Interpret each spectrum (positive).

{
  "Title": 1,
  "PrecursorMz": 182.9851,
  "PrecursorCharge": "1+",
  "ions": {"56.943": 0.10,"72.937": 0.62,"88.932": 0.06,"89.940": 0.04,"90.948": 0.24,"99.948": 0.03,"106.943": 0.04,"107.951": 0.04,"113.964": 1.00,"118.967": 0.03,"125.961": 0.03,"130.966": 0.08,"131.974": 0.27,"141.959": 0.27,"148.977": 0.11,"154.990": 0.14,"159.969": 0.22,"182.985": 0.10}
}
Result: Reads as inorganic or metal-containing ion. Observed at 125 s.

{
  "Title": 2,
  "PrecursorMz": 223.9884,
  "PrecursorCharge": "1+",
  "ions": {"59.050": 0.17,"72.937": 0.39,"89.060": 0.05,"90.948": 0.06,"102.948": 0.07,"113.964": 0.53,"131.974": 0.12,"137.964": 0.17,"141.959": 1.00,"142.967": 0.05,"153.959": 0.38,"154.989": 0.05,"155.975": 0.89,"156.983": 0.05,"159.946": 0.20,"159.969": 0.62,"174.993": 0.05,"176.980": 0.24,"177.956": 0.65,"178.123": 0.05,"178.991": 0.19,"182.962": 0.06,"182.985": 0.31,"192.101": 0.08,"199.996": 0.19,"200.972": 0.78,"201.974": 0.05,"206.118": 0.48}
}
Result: Reads as inorganic or metal-containing ion. Observed at 127 s.

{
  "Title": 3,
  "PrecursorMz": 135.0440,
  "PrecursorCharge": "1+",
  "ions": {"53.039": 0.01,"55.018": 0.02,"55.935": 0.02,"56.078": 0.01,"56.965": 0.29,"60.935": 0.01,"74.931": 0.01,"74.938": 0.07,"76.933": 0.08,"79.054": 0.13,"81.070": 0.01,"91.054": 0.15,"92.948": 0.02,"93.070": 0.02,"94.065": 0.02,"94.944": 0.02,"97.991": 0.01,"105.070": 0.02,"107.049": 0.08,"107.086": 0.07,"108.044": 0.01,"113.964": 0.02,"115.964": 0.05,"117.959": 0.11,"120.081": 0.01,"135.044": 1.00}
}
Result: Composition C8H7O2+; not identified further. A better scan would help confirm this. Observed at 127 s.

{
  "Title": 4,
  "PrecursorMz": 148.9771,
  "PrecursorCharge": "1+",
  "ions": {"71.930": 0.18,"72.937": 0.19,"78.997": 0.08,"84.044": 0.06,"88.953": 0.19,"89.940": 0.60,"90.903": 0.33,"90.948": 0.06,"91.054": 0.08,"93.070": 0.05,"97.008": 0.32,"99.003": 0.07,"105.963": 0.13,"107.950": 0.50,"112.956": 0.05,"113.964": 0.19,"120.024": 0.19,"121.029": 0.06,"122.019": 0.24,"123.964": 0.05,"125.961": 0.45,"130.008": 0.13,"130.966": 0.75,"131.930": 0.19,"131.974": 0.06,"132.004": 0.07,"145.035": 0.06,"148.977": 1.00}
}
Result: Reads as inorganic or metal-containing ion. Observed at 127 s.

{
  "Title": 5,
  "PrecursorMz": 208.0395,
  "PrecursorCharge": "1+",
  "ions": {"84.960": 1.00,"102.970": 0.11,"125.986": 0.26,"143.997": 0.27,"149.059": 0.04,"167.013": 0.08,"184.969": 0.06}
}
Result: Reads as inorganic or metal-containing ion. Observed at 128 s.

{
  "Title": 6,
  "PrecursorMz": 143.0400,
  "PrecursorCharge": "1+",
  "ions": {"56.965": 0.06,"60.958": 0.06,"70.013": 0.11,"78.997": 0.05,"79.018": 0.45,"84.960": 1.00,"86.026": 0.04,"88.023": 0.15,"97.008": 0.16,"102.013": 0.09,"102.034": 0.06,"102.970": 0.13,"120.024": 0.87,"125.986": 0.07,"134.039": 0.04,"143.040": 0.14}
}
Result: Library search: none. Formula: undetermined. Observed at 128 s.

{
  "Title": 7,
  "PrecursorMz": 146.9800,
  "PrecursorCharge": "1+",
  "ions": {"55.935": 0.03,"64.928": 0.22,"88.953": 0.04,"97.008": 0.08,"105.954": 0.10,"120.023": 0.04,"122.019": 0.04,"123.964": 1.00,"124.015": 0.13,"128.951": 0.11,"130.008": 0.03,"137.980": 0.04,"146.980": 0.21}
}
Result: Reads as inorganic or metal-containing ion. Observed at 128 s.

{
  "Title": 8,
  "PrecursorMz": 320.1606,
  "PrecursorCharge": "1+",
  "ions": {"70.065": [1.00, "C4H8N+"],"127.086": 0.04,"155.082": [0.18, "C7H11N2O2+ loss of C9H11NO2"],"166.086": 0.03,"320.160": [0.11, "C16H22N3O4+ precursor"]}
}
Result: Likely Gly-Pro-Phe, NCC(=O)N1CCCC1C(=O)NC(Cc1ccccc1)C(=O)O or a close isomer (C16H21N3O4, [M+H]+). Class: Polypeptides. Observed at 129 s.
Ranked candidates for C16H21N3O4 [M+H]+: 76% Gly-Pro-Phe, NCC(=O)N1CCCC1C(=O)NC(Cc1ccccc1)C(=O)O; 24% something else

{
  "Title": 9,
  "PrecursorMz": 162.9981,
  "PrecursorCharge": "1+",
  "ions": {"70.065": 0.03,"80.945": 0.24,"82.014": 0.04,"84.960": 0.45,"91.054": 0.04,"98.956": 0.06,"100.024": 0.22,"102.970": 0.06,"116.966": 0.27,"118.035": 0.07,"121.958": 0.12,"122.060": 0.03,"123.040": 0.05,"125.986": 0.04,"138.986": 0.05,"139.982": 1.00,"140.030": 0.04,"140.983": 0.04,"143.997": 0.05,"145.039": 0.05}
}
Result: Reads as inorganic or metal-containing ion. Observed at 130 s.

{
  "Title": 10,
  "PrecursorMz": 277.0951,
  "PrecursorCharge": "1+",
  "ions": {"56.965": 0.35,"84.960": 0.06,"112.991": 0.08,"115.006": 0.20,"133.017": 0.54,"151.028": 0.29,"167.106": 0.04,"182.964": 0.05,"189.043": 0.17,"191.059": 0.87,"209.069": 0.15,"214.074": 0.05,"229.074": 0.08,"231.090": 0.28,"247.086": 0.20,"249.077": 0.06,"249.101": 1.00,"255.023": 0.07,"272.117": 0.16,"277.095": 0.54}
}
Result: Likely calcium adduct ion: CaC10H21O6+. Observed at 131 s.

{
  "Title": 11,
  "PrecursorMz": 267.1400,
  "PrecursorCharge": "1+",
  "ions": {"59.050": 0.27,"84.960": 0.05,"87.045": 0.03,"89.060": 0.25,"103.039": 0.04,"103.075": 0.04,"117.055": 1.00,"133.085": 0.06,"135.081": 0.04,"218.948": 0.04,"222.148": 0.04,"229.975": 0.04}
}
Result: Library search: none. Formula: undetermined. Small ions: 89.060 C4H9O2+, 59.050 C3H7O+. Often a marker: 89.060 (polyethylene glycol unit); isomers are possible. Observed at 131 s.

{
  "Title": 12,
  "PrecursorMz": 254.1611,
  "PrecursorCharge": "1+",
  "ions": {"56.890": 0.04,"59.050": [0.11, "C3H7O+ loss of C8H13N5O"],"84.960": 0.10,"86.097": [0.52, "C5H12N+ loss of C6H8N4O2"],"89.060": 0.22,"95.086": [0.14, "C7H11+ loss of C4H9N5O2"],"103.075": [0.10, "C5H11O2+ loss of C6H9N5"],"122.869": 0.05,"123.080": [0.49, "C8H11O+ loss of C3H9N5O"],"132.102": [0.35, "C6H14NO2+ loss of C5H6N4"],"133.086": 0.05,"141.091": [0.06, "C8H13O2+ loss of C3H7N5"],"167.118": [0.07, "C9H15N2O+ loss of C2H5N3O"],"194.128": [0.09, "C10H16N3O+ loss of CH4N2O"],"195.113": [1.00, "C10H15N2O2+ loss of CH5N3"],"197.166": 0.06,"208.170": 0.67,"235.145": 0.12,"254.161": [0.54, "C11H20N5O2+ precursor"]}
}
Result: Tentatively Verpacamide A, NC(N)=NCCCC1NC(=O)C2CCCN2C1=O or a related isomer (C11H19N5O2, [M+H]+). Observed at 131 s.
Ranked candidates for C11H19N5O2 [M+H]+: 54% Verpacamide A, NC(N)=NCCCC1NC(=O)C2CCCN2C1=O; 46% something else

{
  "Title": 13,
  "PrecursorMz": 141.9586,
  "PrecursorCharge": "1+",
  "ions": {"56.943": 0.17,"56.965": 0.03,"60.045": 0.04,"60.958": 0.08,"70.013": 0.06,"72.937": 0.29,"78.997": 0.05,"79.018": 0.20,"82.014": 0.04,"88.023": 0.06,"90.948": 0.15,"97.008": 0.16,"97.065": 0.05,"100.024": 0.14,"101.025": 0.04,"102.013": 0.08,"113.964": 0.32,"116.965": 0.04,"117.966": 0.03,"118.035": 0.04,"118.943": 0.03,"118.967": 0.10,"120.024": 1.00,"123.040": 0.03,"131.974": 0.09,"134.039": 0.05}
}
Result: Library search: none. Formula: undetermined. Precursor loses CO to 113.964. Observed at 132 s.

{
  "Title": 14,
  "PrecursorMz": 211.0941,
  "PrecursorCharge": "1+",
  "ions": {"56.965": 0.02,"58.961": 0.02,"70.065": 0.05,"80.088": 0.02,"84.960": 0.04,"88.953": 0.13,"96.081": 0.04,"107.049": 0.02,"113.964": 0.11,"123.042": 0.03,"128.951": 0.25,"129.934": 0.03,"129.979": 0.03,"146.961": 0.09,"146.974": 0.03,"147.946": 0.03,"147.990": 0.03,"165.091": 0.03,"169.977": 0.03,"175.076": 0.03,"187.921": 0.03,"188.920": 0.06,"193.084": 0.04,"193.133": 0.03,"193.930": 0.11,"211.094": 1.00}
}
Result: Reads as inorganic or metal-containing ion. Observed at 133 s.

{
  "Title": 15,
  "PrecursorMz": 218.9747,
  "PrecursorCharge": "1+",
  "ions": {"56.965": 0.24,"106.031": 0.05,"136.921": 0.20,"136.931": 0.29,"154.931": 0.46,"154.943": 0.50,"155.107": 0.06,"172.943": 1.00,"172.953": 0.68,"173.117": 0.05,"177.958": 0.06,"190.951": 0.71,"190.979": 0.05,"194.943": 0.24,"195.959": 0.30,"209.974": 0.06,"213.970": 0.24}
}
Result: Reads as inorganic or metal-containing ion. Observed at 134 s.

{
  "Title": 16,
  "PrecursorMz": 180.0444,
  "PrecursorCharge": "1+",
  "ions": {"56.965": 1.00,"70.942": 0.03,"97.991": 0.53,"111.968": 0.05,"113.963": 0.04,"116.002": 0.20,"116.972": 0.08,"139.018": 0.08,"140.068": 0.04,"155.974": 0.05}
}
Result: Likely calcium adduct ion: CaC6H10N3O+. Observed at 134 s.

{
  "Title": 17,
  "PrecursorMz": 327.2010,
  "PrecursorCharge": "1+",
  "ions": {"87.044": 0.04,"89.060": [1.00, "C4H9O2+"],"133.086": [0.53, "C6H13O3+ loss of C8H18O5"],"177.112": [0.07, "C8H17O4+ loss of C6H14O4"],"327.201": [0.05, "C14H31O8+ precursor"]}
}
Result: Tentatively heptaethylene glycol, OCCOCCOCCOCCOCCOCCOCCO (C14H30O8, [M+H]+). Class: Organooxygen compounds. Observed at 136 s.
Ranked candidates for C14H30O8 [M+H]+: 65% heptaethylene glycol, OCCOCCOCCOCCOCCOCCOCCO; 35% something else

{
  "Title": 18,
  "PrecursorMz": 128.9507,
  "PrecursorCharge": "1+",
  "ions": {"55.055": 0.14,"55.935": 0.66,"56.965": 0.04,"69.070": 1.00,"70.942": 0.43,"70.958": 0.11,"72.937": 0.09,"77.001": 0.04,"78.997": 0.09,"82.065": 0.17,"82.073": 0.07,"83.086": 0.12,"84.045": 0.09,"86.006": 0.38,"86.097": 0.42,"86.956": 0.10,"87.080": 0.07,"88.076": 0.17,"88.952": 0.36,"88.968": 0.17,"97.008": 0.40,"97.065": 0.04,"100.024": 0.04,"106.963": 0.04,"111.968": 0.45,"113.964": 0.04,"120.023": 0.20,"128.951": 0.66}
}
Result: Reads as inorganic or metal-containing ion. A better scan would help confirm this. Observed at 137 s.

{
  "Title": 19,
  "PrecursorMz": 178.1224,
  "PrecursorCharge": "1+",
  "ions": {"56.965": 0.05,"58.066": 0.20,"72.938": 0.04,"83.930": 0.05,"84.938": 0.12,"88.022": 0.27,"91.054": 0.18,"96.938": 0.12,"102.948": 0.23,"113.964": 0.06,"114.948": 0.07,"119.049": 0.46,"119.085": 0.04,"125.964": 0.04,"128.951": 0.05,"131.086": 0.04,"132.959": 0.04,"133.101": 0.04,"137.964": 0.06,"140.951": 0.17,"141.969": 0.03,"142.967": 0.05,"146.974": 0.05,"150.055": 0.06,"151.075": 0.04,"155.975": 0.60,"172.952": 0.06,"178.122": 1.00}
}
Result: Composition C11H16NO+; not identified further. Observed at 137 s.

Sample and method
Species: Mus musculus
Mass spectrometer: Q Exactive
Preparation in this study: Serum extracted with methanol-water (4:1), with sulfonamide internal standards; reverse-phase C18 LC, Q Exactive, positive electrospray.
Sample: material: serum; extract: methanol-water (4:1); treatment: sleep deprivation; method: C18 reverse phase, positive mode, Q Exactive; strain: C57BL/6N
Project: ONR Primary - plasma
